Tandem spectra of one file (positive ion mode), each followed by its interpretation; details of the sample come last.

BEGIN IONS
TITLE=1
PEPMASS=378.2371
83.0479 500 C5H7O+
98.1031 147
101.0982 112
114.0930 147
116.0683 295 C5H10NO2+
116.1022 156
120.0794 999 C8H10N+
128.1052 199 C7H14NO+
146.0538 118 C4H8N3O3+
158.1156 634 C8H16NO2+
159.1162 134
209.0951 120
215.0900 99
218.0911 112 C11H12N3O2+ (C9H20O2 lost)
225.1426 133
253.0972 121
263.1433 331
317.1548 106
END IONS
Tentative composition C20H32N3O4+. Elutes at 3.8 min.

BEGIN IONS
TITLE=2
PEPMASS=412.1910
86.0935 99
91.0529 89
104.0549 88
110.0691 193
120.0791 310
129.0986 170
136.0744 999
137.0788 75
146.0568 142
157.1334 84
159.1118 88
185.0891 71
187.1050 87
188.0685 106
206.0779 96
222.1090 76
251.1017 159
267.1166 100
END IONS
Small ions: 120.0791 C8H10N+, 91.0529 C7H7+. Elutes at 3.3 min.

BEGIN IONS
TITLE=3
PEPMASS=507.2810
110.0710 251 C5H8N3+
120.0790 999 C8H10N+
121.0854 216 C5H13O3+
129.1016 425 C6H13N2O+
136.0742 378 C8H10NO+
159.0885 333
165.0981 204
166.0848 750 C9H12NO2+
175.0863 251
185.1621 350 C10H21N2O+
186.1184 228
201.1235 926 C12H15N3+•
231.1064 267 C8H15N4O4+
235.1016 232 C7H15N4O5+
243.1489 332
270.1782 452 C13H24N3O3+
277.1172 281 C14H17N2O4+
386.1734 388 C16H26N4O7+•
END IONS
C25H39N4O7+; most likely C25H38N4O7 as [M+H]+. No structure assigned. Elutes at 3.7 min.
Possible structures for C25H38N4O7 [M+H]+ (probability): CC(C)CC(NC(=O)C(NC(=O)C(N)CCC(=O)O)C(C)C)C(=O)NC(Cc1ccccc1)C(=O)O, p=0.38; other, p=0.62

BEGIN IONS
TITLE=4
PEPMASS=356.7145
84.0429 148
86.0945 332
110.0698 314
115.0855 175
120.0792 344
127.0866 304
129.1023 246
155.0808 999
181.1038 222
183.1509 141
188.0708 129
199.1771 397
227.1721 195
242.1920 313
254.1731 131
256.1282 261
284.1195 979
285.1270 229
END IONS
Small ions: 127.0866 C6H11N2O+, 120.0792 C8H10N+, 115.0855 C5H11N2O+, 110.0698 C5H8N3+, 86.0945 C5H12N+. Elutes at 3.7 min.

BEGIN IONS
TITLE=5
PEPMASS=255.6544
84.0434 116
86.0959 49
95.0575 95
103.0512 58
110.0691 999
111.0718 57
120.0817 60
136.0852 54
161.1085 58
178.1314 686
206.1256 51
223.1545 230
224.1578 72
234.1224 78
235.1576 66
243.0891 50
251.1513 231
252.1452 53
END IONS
Unassigned. Elutes at 3.2 min.

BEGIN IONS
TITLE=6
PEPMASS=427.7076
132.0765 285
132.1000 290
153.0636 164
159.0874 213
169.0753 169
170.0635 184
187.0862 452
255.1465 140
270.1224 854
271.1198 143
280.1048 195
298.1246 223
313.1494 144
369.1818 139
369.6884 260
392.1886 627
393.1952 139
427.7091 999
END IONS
No annotation. Elutes at 4.2 min.

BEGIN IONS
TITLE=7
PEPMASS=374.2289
86.0952 358 C5H12N+
102.0529 230 C4H8NO2+
120.0807 329 C8H10N+
129.1003 497 C6H13N2O+
130.1043 138
131.1161 245 C6H15N2O+
143.1147 151
157.0586 245 C6H9N2O3+
197.1281 715 C10H17N2O2+ (C7H15NO4 lost)
199.0717 253 C11H9N3O+•
214.1532 173 C10H20N3O2+ (C7H12O4 lost)
215.1377 999 C10H19N2O3+ (C7H13NO3 lost)
217.0793 311 C8H13N2O5+ (C9H19NO lost)
229.1529 867 C11H21N2O3+ (C6H11NO3 lost)
230.1569 183
243.1325 465 C11H19N2O4+ (C6H13NO2 lost)
263.1360 301 C14H19N2O3+ (C3H13NO3 lost)
355.2127 145
END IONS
Tentative composition C17H32N3O6+. Elutes at 3.4 min.
Possible structures for C17H31N3O6 [M+H]+ (probability): Ile-Glu-Ile, CCC(C)C(N)C(=O)NC(CCC(=O)O)C(=O)NC(C(=O)O)C(C)CC, p=0.05; Leu-Glu-Ile, CCC(C)C(NC(=O)C(CCC(=O)O)NC(=O)C(N)CC(C)C)C(=O)O, p=0.04; Glu-Leu-Ile, CCC(C)C(NC(=O)C(CC(C)C)NC(=O)C(N)CCC(=O)O)C(=O)O, p=0.04; Glu-Ile-Leu, CCC(C)C(NC(=O)C(N)CCC(=O)O)C(=O)NC(CC(C)C)C(=O)O, p=0.03; other, p=0.84

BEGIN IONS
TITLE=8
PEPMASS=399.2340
110.0708 207 C5H8N3+
112.0845 247
115.0841 196
120.0790 200 C8H10N+
129.1026 237
132.0998 262 C6H14NO2+
187.1437 219 C9H19N2O2+
188.1465 287
201.1195 234
215.1353 270
226.1177 238
229.1550 241
252.0952 166 C11H14N3O4+ (C6H17N3O lost)
268.1414 178 C16H18N3O+ (CH13N3O4 lost)
271.1752 203
286.1525 999 C16H20N3O2+ (CH11N3O3 lost)
288.2009 260 C12H26N5O3+ (C5H5NO2 lost)
399.2323 844 precursor
END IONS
C17H31N6O5+; most likely C17H30N6O5 as [M+H]+. No structure assigned. This scan alone may not settle the call. Elutes at 3.0 min.

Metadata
Species: Homo sapiens
MS platform: maXis
Preparation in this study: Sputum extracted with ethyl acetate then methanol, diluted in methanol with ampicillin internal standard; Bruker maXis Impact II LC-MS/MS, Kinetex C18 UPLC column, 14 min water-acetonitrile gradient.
Clinical group: cystic fibrosis
Extract: ethyl acetate and methanol
Material: sputum
Method: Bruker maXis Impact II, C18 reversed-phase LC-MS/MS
Project: Longitudinal CF Sputum Samples
Repository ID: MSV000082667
